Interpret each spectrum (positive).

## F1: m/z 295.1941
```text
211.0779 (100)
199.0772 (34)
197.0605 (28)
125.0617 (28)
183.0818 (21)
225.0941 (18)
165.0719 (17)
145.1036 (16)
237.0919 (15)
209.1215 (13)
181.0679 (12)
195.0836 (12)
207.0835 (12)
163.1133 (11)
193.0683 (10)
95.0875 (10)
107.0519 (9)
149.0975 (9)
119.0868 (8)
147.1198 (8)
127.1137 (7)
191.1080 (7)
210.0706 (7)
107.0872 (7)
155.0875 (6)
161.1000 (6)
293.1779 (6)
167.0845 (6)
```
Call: Best ion formula, uncertain: C17H27O4+. A better scan would help confirm this. Some main peaks are unassigned, so the spectrum may be mixed. RT 4.3 min.

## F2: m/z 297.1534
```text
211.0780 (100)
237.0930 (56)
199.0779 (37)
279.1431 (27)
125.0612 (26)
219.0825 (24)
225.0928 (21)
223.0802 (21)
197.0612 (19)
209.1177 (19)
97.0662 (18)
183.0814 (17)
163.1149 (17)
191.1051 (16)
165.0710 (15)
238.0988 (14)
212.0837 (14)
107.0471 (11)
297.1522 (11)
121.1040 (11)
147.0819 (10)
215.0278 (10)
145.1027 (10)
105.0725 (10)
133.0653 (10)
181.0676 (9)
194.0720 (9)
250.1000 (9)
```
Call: Likely metal adduct ion. A better scan would help confirm this. (p = 0.60). RT 4.3 min.

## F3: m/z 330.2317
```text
149.0614 (100) C9H9O2+
209.1199 (37)
105.0351 (25) C7H5O+
125.0611 (12) C7H9O2+
163.1133 (7) C11H15O+
127.1141 (6)
191.1086 (6)
150.0648 (5)
210.1247 (4)
181.1254 (4)
277.1832 (3)
```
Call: Best ion formula, uncertain: C17H32NO5+. A better scan would help confirm this. (p = 0.69). RT 4.4 min.

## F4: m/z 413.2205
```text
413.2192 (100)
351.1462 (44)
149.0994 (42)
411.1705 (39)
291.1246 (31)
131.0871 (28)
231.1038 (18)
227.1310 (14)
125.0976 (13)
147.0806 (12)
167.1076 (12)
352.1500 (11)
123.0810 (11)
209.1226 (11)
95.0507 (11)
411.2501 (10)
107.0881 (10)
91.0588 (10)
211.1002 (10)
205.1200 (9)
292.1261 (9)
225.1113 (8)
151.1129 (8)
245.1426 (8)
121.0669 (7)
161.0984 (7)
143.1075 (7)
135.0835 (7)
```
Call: Best ion formula, uncertain: C21H33O8+. A better scan would help confirm this. RT 4.4 min.

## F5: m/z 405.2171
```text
227.1309 (100) C12H19O4+
125.0978 (50) C8H13O+
245.1405 (39) C12H21O5+
199.0995 (37)
189.1133 (37) C9H17O4+
143.0716 (35) C7H11O3+
149.0979 (34) C10H13O+
131.0862 (31) C10H11+
125.0613 (29) C7H9O2+
123.0823 (24) C8H11O+
217.1102 (21) C10H17O5+
171.1018 (20) C9H15O3+
97.1029 (16) C7H13+
387.2066 (15) C19H31O8+ (loss of H2O)
107.0881 (15)
97.0672 (14)
95.0878 (13)
151.0768 (12) C9H11O2+
228.1338 (12)
243.1259 (11) C12H19O5+
231.1244 (11) C11H19O5+
217.1478 (11)
83.0878 (9)
213.1150 (9) C11H17O4+
111.0813 (9) C7H11O+
169.0890 (8)
157.0874 (8) C8H13O3+
175.1006 (8)
```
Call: Best ion formula, uncertain: C19H33O9+. RT 4.4 min.

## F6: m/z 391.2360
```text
125.0983 (100) C8H13O+
157.0897 (99)
231.1255 (96) C11H19O5+
373.2275 (82) C19H33O7+ (loss of H2O)
217.1471 (80)
213.1147 (72) C11H17O4+
83.0875 (72) C6H11+
175.0979 (62) C8H15O4+
111.0821 (60) C7H11O+
245.1415 (59) C12H21O5+
203.1300 (45) C10H19O4+
139.0764 (44) C8H11O2+
97.1025 (43) C7H13+
355.2165 (39) C19H31O6+ (loss of 2 H2O)
189.1136 (39) C9H17O4+
227.1303 (37) C12H19O4+
107.0871 (34) C8H11+
171.1027 (33) C9H15O3+
389.1990 (32)
374.2277 (20)
176.1031 (18)
93.0704 (17) C7H9+
149.0975 (17) C10H13O+
129.0928 (16) C7H13O2+
81.0730 (12)
153.0933 (11) C9H13O2+
121.0647 (11) C8H9O+
79.0565 (11)
```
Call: Best ion formula, uncertain: C19H35O8+. RT 4.4 min.

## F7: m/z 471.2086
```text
309.1526 (100)
162.0688 (30)
310.1561 (23)
235.0781 (21) C16H11O2+
137.0611 (19) C8H9O2+
161.0618 (19) C10H9O2+
133.0664 (15) C9H9O+
267.1052 (14)
277.1257 (12)
229.0883 (10) C14H13O3+
185.0979 (10) C13H13O+
255.1047 (9) C16H15O3+
163.0762 (9) C10H11O2+
107.0509 (9) C7H7O+
249.1307 (8) C18H17O+
147.0462 (7) C9H7O2+
147.0818 (7) C10H11O+
236.0822 (5)
157.0666 (4) C11H9O+
149.0616 (4) C9H9O2+
175.0770 (4) C11H11O2+
131.0505 (4)
171.0813 (4)
201.0934 (3)
215.1093 (3)
207.0824 (3)
```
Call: Best ion formula, uncertain: C26H31O8+. (p = 0.75). RT 4.5 min.

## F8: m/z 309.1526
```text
235.0784 (100) C16H11O2+ (loss of C4H10O)
162.0696 (86)
147.0454 (72) C9H7O2+
137.0607 (59) C8H9O2+
133.0655 (52) C9H9O+
107.0517 (49)
161.0621 (42) C10H9O2+
207.0830 (41) C15H11O+
179.0879 (31) C14H11+
229.0884 (29) C14H13O3+ (loss of C6H8)
105.0718 (28) C8H9+
307.1902 (28)
267.1062 (26)
290.2168 (25)
131.0501 (25) C9H7O+
91.0560 (24) C7H7+
309.1531 (24) precursor
163.0753 (23)
275.2036 (21)
149.0984 (20) C10H13O+
187.0789 (20)
171.0778 (20)
81.0728 (19)
236.0842 (19)
130.0437 (19)
117.0704 (18) C9H9+
133.1024 (18) C10H13+
131.0877 (18) C10H11+
```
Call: Best ion formula, uncertain: C20H21O3+. (p = 0.81). RT 4.5 min.

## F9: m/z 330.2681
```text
149.0613 (100) C9H9O2+
105.0358 (24)
158.1565 (10)
150.0650 (6)
170.1204 (4)
109.1035 (3)
149.0970 (3)
188.1315 (3)
```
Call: Best ion formula, uncertain: C18H36NO4+. A better scan would help confirm this. (p = 0.86). RT 4.5 min.

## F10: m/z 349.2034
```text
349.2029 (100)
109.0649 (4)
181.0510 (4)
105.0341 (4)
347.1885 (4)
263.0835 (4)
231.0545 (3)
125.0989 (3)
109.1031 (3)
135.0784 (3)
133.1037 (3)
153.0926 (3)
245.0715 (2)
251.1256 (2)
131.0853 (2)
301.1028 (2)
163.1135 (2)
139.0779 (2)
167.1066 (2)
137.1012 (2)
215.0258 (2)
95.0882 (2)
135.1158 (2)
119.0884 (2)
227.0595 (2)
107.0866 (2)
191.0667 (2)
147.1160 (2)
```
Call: Best ion formula, uncertain: C20H29O5+. A better scan would help confirm this. RT 4.6 min.

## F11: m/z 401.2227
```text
125.0976 (100) C8H13O+
97.1026 (69) C7H13+
189.1145 (65) C9H17O4+
227.1309 (63) C12H19O4+
83.0873 (61) C6H11+
213.1148 (45) C11H17O4+
157.0879 (40) C8H13O3+
245.1402 (39) C12H21O5+
217.1451 (38) C11H21O4+
171.1036 (35) C9H15O3+
401.2208 (31) precursor
111.0816 (30) C7H11O+
107.0870 (23) C8H11+
175.0991 (22)
153.0919 (21) C9H13O2+
135.0822 (15) C9H11O+
163.0753 (12) C10H11O2+
83.0532 (10)
93.0727 (9)
109.1036 (9)
143.1102 (9)
105.0351 (8) C7H5O+
149.0634 (8)
399.3171 (8)
139.0764 (7) C8H11O2+
147.0849 (7)
369.2383 (7)
119.0868 (7) C9H11+
```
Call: Best ion formula, uncertain: C20H33O8+. (p = 0.78). RT 4.6 min.

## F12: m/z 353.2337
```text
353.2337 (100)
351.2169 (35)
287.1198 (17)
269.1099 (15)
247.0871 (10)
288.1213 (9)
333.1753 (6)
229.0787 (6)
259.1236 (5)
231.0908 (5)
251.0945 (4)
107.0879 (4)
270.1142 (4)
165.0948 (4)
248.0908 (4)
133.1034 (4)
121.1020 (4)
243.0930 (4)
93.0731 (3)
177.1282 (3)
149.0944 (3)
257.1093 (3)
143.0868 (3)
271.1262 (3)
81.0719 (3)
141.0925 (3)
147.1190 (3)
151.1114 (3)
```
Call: Best ion formula, uncertain: C20H33O5+. A better scan would help confirm this. RT 4.7 min.

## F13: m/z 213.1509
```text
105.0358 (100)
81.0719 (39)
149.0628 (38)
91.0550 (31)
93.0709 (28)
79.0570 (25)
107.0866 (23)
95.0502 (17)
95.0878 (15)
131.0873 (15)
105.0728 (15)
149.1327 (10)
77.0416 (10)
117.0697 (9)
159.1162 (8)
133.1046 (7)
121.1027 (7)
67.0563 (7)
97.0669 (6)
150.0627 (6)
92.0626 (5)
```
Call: Composition C12H21O3+; not identified further. Some main peaks are unassigned, so the spectrum may be mixed. RT 4.7 min.

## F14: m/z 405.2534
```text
125.0973 (100) C8H13O+
189.1142 (65) C9H17O4+
245.1414 (60) C12H21O5+
217.1451 (57) C11H21O4+
97.1027 (49) C7H13+
227.1299 (45) C12H19O4+
387.2431 (33) C20H35O7+ (loss of H2O)
171.1032 (32) C9H15O3+
107.0866 (19) C8H11+
369.2323 (18) C20H33O6+ (loss of 2 H2O)
153.0937 (17)
83.0881 (14)
109.1037 (11)
143.1093 (11)
293.2126 (10) C18H29O3+
126.1004 (8)
388.2445 (8)
193.1254 (7)
229.1437 (7) C12H21O4+
228.1344 (7)
79.0558 (7) C6H7+
190.1170 (7)
403.2104 (7)
218.1487 (6)
277.1828 (6) C17H25O3+
119.0872 (5) C9H11+
295.1900 (5) C17H27O4+
123.0819 (5) C8H11O+
```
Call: Best ion formula, uncertain: C20H37O8+. RT 4.7 min.

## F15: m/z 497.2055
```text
497.2072 (100)
437.1848 (77) C22H29O9+ (loss of H5NaO2)
377.1613 (63)
261.1125 (59)
317.1377 (38) C16H22NaO5+
175.1146 (37)
117.0708 (30) C9H9+
133.1021 (26) C10H13+
495.2650 (21)
257.1175 (20)
438.1900 (19)
495.2271 (19)
157.1021 (13) C12H13+
131.0869 (11) C10H11+
495.3416 (10)
91.0558 (8) C7H7+
494.3046 (8)
147.1187 (8) C11H15+
318.1469 (8)
262.1141 (8)
378.1627 (8)
95.0501 (8) C6H7O+
199.1127 (8) C14H15O+
109.1024 (8) C8H13+
193.1246 (7) C12H17O2+
121.0659 (7) C8H9O+
125.0971 (7) C8H13O+
235.1389 (7)
```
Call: Best ion formula, uncertain: C22H34NaO11+. A better scan would help confirm this. (p = 0.68). RT 4.8 min.

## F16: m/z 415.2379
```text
125.0977 (100) C8H13O+
97.1031 (58) C7H13+
189.1143 (48) C9H17O4+
415.2393 (41)
227.1304 (33) C12H19O4+
171.1032 (30) C9H15O3+
107.0864 (18) C8H11+
149.0606 (15) C9H9O2+
135.0824 (14) C9H11O+
83.0880 (12)
153.0930 (11) C9H13O2+
126.1006 (8)
109.1027 (7) C8H13+
397.2284 (6)
143.1096 (5)
228.1303 (4)
117.0707 (4) C9H9+
172.1071 (4)
81.0708 (4) C6H9+
111.0814 (4)
79.0564 (4)
209.1179 (4)
190.1161 (3)
105.0361 (3)
```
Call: Best ion formula, uncertain: C21H35O8+. (p = 0.67). RT 4.8 min.

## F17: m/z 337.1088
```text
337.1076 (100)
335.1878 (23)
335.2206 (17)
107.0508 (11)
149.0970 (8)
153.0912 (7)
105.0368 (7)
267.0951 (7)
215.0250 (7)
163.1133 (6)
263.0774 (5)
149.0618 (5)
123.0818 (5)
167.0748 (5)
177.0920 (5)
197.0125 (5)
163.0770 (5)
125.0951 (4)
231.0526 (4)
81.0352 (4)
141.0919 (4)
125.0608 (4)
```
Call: Best ion formula, uncertain: C18H18NaO5+. A better scan would help confirm this. RT 4.9 min.

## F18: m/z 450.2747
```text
227.1293 (100) C12H19O4+
245.1405 (71) C12H21O5+
125.0977 (45) C8H13O+
189.1143 (32) C9H17O4+
171.1036 (28) C9H15O3+
415.2379 (27) C21H35O8+ (loss of H2O + NH3)
447.2389 (25)
397.2288 (18)
228.1321 (18)
97.1030 (15) C7H13+
107.0863 (12) C8H11+
246.1442 (11)
153.0917 (10) C9H13O2+
135.0806 (9) C9H11O+
448.2490 (8)
83.0883 (8)
143.1074 (6) C8H15O2+
190.1174 (6)
249.1489 (6)
416.2426 (6)
109.0680 (6)
263.0834 (6)
123.0825 (6) C8H11O+
81.0711 (5) C6H9+
193.1212 (5) C12H17O2+
147.1176 (5) C11H15+
126.1016 (5)
398.2303 (4)
```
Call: Best ion formula, uncertain: C21H40NO9+. RT 4.9 min.

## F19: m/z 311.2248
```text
149.0610 (100) C9H9O2+
105.0348 (50) C7H5O+
165.0909 (17) C10H13O2+
293.2151 (13) C18H29O3+ (loss of H2O)
107.0859 (13) C8H11+
193.1246 (13) C12H17O2+
109.1025 (12) C8H13+
139.1139 (12) C9H15O+
95.0871 (11) C7H11+
81.0713 (10) C6H9+
121.1025 (9) C9H13+
79.0580 (9)
133.1033 (9) C10H13+
93.0714 (9) C7H9+
105.0713 (9) C8H9+
151.1146 (8)
275.2042 (8) C18H27O2+ (loss of 2 H2O)
147.1168 (7) C11H15+
161.0980 (6) C11H13O+
209.1198 (6) C12H17O3+
125.0974 (6) C8H13O+
137.0980 (6) C9H13O+
163.1120 (6) C11H15O+
145.1035 (6) C11H13+
109.0668 (6) C7H9O+
155.1083 (5) C9H15O2+
177.1320 (5)
149.0994 (5)
```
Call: Ion C18H31O4+, likely [M+H]+ of C18H30O4; structure open. (p = 0.84). RT 5.0 min.

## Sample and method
Species: Homo sapiens
Acquired on: maXis
Preparation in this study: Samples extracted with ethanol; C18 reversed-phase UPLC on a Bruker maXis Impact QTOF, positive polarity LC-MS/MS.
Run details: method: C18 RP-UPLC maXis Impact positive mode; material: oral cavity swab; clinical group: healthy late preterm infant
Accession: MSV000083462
